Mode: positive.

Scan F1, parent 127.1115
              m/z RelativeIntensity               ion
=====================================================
           53.039              13.7 C4H5+ (loss of C4H10O)
           55.054              23.7 C4H7+ (loss of C4H8O)
           57.034              26.7 C3H5O+ (loss of C5H10)
           57.070              24.1 C4H9+ (loss of C4H6O)
           59.049              10.4 C3H7O+ (loss of C5H8)
           63.995               8.9
           67.054              74.6 C5H7+ (loss of C3H8O)
           67.935               5.0
           69.033              12.1 C4H5O+ (loss of C4H10)
           69.070              12.5 C5H9+ (loss of C3H6O)
           71.013               6.9
           71.049              28.6 C4H7O+ (loss of C4H8)
           79.054              15.6 C6H7+ (loss of C2H8O)
           81.033             100.0
           81.070              95.3 C6H9+ (loss of C2H6O)
           82.037               5.1
           82.065              15.6
           82.073               6.8
           83.049              17.0 C5H7O+ (loss of C3H8)
           83.085               9.8 C6H11+ (loss of C2H4O)
           84.081               8.1
           85.028              19.6
           85.051               7.0
           85.065              34.0 C5H9O+ (loss of C3H6)
           86.060               5.3
           86.096               5.8
           99.044              18.4
           99.080               5.9 C6H11O+ (loss of C2H4)
          100.076               6.6
          109.028              64.5
          109.065              35.9
          109.101              45.2 C8H13+ (loss of H2O)
          110.060               6.1
          110.104               5.1
          111.091               9.1
          127.112              21.3       precursor
Call: Likely formula C8H14O ([M+H]+, ion C8H15O+). Elutes at 7 s.

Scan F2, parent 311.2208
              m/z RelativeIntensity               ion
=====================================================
           55.054              26.5           C4H7+
           57.070              38.3           C4H9+
           67.054              52.5           C5H7+
           69.070              39.0           C5H9+
           71.085              43.8          C5H11+
           79.054              16.8           C6H7+
           81.070              72.6           C6H9+
           83.085              35.7          C6H11+
           85.101              12.7          C6H13+
           91.054               9.3           C7H7+
           93.070              25.0           C7H9+
           95.085              46.1          C7H11+
           97.064              13.3          C6H9O+
           97.101              29.9          C7H13+
           99.080              15.3         C6H11O+
          105.070               8.2           C8H9+
          107.085              25.4          C8H11+
          109.101              26.4          C8H13+
          111.080              13.6         C7H11O+
          119.085               8.8 C9H11+ (loss of C9H20O4)
          121.101              24.1 C9H13+ (loss of C9H18O4)
          123.117              13.4 C9H15+ (loss of C9H16O4)
          125.096              22.4 C8H13O+ (loss of C10H18O3)
          133.101              10.7 C10H13+ (loss of C8H18O4)
          135.117              24.0 C10H15+ (loss of C8H16O4)
          139.112               9.0 C9H15O+ (loss of C9H16O3)
          145.101               9.7 C11H13+ (loss of C7H18O4)
          149.132              13.6 C11H17+ (loss of C7H14O4)
          153.127               8.8 C10H17O+ (loss of C8H14O3)
          159.117               9.2 C12H15+ (loss of C6H16O4)
          275.199              18.8 C18H27O2+ (loss of 2 H2O)
          275.273               8.1
          292.227              59.1
          293.209             100.0
          294.214              11.3
          294.243               9.0
Call: The ion is C18H31O4+. Elutes at 7 s.

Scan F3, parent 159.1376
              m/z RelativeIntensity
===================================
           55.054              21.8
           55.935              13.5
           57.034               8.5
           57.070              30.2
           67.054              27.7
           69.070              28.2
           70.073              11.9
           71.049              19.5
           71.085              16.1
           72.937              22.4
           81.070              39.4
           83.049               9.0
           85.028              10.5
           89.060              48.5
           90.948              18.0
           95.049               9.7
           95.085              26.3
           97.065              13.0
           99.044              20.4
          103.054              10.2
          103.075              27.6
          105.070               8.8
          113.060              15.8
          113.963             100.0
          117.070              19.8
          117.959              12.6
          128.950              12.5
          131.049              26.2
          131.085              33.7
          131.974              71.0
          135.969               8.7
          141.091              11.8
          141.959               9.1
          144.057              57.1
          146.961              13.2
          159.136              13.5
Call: Likely formula C9H18O2 ([M+H]+, ion C9H19O2+). Elutes at 8 s.

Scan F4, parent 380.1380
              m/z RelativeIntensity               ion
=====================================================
           67.054               0.9
           69.070               1.6
           71.947               0.8
           81.070               3.2           C6H9+
           83.085               1.5
           91.054              10.3 C7H7+ benzyl/tropylium
           95.085               3.6
           99.080               0.8
          107.086               0.9
          109.101               1.6
          118.064               1.1
          123.117               1.0
          132.081              20.9         C9H10N+
          145.101               0.8
          146.023               1.7
          161.131               1.1
          189.164               0.9
          204.084               0.8
          222.092               0.8
          244.095               0.8
          249.066               1.5 C15H9N2O2+ (loss of C9H9N)
          278.286               0.7
          288.075               0.9
          321.101               1.6 C22H13N2O+ (loss of C2H5NO)
          323.117              36.5 C22H15N2O+ (loss of C2H3NO)
          323.155               1.2
          324.120               5.1
          339.111               1.4
          340.118               1.0
          349.097               1.2
          363.903               0.8
          380.138             100.0       precursor
Call: [M+H]+ of C24H17N3O2, probably Benzomalvin B, CN1C(=O)c2ccccc2-n2c(nc3ccccc3c2=O)C1=Cc1ccccc1. Class: Pyrimidodiazepines. Elutes at 9 s.
Possible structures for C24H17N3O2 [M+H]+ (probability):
Benzomalvin B, CN1C(=O)c2ccccc2-n2c(nc3ccccc3c2=O)C1=Cc1ccccc1 (0.87)
not listed (0.13)

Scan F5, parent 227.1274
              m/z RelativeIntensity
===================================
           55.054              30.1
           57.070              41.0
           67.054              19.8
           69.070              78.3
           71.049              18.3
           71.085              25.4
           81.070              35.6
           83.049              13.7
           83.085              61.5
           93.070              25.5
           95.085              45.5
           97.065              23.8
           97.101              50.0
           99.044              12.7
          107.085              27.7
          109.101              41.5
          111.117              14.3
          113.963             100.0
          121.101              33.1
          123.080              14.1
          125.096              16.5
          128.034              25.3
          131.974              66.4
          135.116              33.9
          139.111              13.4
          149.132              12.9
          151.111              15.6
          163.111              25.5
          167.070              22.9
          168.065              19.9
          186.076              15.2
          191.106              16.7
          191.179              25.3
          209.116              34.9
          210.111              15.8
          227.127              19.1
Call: Mass differences fit H2O to 209.116, CH2O2 + H2O to 163.111, C5H8O4 to 95.085, C6H10O4 to 81.070. Low-mass fragments fit 168.065 C8H10NO3+, 167.070 C9H11O3+, 163.111 C11H15O+, 151.111 C10H15O+, 149.132 C11H17+, 139.111 C9H15O+, 135.116 C10H15+, 125.096 C8H13O+, 123.080 C8H11O+, 121.101 C9H13+, 111.117 C8H15+, 109.101 C8H13+, 107.085 C8H11+, 99.044 C5H7O2+, 97.101 C7H13+, 97.065 C6H9O+, 95.085 C7H11+, 93.070 C7H9+, 83.085 C6H11+, 83.049 C5H7O+, 81.070 C6H9+, 71.085 C5H11+, 71.049 C4H7O+, 69.070 C5H9+, 67.054 C5H7+, 57.070 C4H9+, 55.054 C4H7+. Elutes at 10 s.

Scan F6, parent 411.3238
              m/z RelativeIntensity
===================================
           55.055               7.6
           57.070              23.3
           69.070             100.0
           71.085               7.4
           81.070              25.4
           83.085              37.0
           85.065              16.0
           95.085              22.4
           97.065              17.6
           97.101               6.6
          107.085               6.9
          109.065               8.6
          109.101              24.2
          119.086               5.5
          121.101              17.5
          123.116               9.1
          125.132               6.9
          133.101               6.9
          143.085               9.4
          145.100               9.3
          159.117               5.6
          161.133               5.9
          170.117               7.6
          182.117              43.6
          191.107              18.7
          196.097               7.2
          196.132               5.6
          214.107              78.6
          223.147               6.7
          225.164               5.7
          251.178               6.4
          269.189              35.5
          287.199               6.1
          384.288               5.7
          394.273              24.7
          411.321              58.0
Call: Low-mass fragments fit 170.117 C9H16NO2+, 161.133 C12H17+, 159.117 C12H15+, 145.100 C11H13+, 143.085 C11H11+, 133.101 C10H13+, 125.132 C9H17+, 123.116 C9H15+, 121.101 C9H13+, 119.086 C9H11+, 109.101 C8H13+, 109.065 C7H9O+, 107.085 C8H11+, 97.101 C7H13+, 97.065 C6H9O+, 95.085 C7H11+, 85.065 C5H9O+, 83.085 C6H11+, 81.070 C6H9+, 71.085 C5H11+, 69.070 C5H9+, 57.070 C4H9+, 55.055 C4H7+. Elutes at 11 s.

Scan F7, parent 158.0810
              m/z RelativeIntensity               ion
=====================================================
           55.054              39.6 C4H7+ (loss of C3H5NO3)
           57.034               8.8 C3H5O+ (loss of C4H7NO2)
           57.070              17.3 C4H9+ (loss of C3H3NO3)
           67.054              19.5 C5H7+ (loss of C2H5NO3)
           69.033               6.8 C4H5O+ (loss of C3H7NO2)
           69.070             100.0 C5H9+ (loss of C2H3NO3)
           70.073               8.5
           71.049              10.7 C4H7O+ (loss of C3H5NO2)
           71.085               9.7 C5H11+ (loss of C2HNO3)
           73.028               6.4 C3H5O2+ (loss of C4H7NO)
           79.054              19.0 C6H7+ (loss of CH5NO3)
           81.070              28.7 C6H9+ (loss of CH3NO3)
           83.049              29.6 C5H7O+ (loss of C2H5NO2)
           83.085              15.3 C6H11+ (loss of CHNO3)
           89.060               7.9 C4H9O2+ (loss of C3H3NO)
           90.018              18.3 C2H4NO3+ (loss of C5H8)
           93.070              34.6
           95.049               6.8 C6H7O+ (loss of CH5NO2)
           95.085              59.1
           96.089               8.7
           97.028              10.3 C5H5O2+ (loss of C2H7NO)
           97.065              31.0 C6H9O+ (loss of CH3NO2)
           97.101              28.0
           99.080               6.8 C6H11O+ (loss of CHNO2)
          111.044               7.1 C6H7O2+ (loss of CH5NO)
          111.080               8.4
          112.075               6.4 C6H10NO+ (loss of CH2O2)
          113.059               7.2 C6H9O2+ (loss of CH3NO)
          121.101              19.0
          125.002              11.7
          131.085               5.8
          139.075               8.6
          139.112              32.0
          140.115               6.4
          144.057              11.6
          158.081              16.7       precursor
Call: Likely formula C7H11NO3 ([M+H]+, ion C7H12NO3+). Elutes at 11 s.

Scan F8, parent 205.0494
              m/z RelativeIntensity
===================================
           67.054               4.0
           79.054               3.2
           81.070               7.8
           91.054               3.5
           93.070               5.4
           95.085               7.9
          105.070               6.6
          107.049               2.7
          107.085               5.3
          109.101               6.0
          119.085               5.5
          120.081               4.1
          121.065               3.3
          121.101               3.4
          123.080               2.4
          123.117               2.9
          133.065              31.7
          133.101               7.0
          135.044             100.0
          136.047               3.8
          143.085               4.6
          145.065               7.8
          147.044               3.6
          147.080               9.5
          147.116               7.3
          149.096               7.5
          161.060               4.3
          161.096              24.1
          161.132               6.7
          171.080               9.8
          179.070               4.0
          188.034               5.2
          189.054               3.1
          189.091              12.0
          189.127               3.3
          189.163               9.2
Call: Candidate ion formulas, none certain: C11H9O4+ 0.34. Elutes at 12 s.

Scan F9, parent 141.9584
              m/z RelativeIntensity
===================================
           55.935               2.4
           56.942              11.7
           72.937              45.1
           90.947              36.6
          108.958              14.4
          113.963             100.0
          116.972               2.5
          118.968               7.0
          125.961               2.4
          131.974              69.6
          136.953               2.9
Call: Likely inorganic or metal-containing ion. Elutes at 13 s.

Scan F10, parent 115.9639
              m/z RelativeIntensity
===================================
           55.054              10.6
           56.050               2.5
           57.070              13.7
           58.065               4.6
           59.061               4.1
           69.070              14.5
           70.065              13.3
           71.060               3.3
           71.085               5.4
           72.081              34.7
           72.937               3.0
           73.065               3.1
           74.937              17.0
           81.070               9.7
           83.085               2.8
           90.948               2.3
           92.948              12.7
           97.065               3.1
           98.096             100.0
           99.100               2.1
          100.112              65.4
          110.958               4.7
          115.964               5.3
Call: No confident match or formula. Elutes at 13 s.

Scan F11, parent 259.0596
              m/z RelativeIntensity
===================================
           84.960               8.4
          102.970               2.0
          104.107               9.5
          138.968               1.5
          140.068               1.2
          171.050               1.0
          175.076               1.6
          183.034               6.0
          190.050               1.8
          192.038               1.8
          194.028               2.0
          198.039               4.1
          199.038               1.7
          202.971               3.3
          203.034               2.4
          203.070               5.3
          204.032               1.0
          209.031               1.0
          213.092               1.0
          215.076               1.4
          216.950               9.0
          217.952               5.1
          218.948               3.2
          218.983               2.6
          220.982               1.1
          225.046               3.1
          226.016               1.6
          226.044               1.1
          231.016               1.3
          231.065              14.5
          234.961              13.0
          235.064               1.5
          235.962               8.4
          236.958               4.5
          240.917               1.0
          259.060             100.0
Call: Ion formula probably C14H11O5+. Elutes at 14 s.

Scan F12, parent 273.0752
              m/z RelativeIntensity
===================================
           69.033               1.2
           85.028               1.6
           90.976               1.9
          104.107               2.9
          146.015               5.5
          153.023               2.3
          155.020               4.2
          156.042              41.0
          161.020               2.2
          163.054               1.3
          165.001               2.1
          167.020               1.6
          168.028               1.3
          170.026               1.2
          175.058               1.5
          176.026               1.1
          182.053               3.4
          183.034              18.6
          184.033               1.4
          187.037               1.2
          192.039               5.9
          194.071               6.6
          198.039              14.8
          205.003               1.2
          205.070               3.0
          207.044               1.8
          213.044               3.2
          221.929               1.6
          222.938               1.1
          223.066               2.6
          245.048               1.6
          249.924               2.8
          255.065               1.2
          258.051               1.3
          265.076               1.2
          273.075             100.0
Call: Ion formula probably C15H13O5+. The call may need more than this one scan. Elutes at 14 s.

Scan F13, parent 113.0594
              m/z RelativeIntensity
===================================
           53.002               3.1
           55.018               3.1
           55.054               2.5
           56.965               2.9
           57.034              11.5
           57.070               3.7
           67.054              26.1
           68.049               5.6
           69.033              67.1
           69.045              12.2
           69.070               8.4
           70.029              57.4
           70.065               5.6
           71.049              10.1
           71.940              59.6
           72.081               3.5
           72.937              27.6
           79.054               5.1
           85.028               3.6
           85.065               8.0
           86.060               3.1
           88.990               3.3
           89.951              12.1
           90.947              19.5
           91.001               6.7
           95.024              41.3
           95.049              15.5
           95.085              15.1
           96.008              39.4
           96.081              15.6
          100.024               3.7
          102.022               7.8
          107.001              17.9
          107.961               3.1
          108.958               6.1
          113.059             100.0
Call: Ion formula probably C6H9O2+. Elutes at 15 s.

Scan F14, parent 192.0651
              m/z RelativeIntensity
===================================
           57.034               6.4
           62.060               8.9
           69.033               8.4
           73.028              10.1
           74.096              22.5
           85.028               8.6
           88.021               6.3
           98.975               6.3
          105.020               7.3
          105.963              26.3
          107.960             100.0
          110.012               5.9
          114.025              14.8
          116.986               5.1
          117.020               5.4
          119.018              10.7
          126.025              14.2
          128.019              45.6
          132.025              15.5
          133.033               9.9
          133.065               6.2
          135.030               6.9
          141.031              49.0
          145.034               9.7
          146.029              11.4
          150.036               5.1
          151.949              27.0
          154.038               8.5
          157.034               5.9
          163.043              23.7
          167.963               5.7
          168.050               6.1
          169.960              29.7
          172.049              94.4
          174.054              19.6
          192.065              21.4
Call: Ion formula probably C10H10NO3+. This scan alone may not settle the call. Some main peaks are unassigned, so the spectrum may be mixed. Elutes at 15 s.

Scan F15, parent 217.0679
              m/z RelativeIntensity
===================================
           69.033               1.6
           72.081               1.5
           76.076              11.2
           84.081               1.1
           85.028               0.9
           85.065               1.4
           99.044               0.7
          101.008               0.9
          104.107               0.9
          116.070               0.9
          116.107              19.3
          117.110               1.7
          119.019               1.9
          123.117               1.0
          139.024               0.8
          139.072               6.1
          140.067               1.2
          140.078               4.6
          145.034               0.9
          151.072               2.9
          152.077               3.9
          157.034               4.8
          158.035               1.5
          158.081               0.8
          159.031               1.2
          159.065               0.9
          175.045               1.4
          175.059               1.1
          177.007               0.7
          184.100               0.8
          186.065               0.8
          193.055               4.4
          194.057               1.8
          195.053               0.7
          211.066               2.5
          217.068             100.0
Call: Ion formula probably C7H14NaO6+. This scan alone may not settle the call. Elutes at 15 s.

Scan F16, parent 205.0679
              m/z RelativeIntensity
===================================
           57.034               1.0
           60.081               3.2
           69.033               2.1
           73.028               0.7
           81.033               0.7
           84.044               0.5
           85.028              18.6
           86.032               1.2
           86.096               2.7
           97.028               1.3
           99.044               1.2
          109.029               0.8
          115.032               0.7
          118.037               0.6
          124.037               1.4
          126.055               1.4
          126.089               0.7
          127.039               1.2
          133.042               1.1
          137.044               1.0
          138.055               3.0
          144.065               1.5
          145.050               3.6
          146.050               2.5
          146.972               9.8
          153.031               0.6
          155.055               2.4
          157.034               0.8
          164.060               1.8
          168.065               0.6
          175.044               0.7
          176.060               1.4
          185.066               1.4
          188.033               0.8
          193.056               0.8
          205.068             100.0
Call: Low-mass fragments fit 138.055 C7H8NO2+, 126.055 C6H8NO2+, 69.033 C4H5O+. Elutes at 16 s.

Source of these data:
Organism: Alternaria
MS platform: Q Exactive
This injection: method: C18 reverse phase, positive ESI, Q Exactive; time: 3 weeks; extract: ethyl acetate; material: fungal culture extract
Dataset: Chemical and Genetic Fungal Diversity
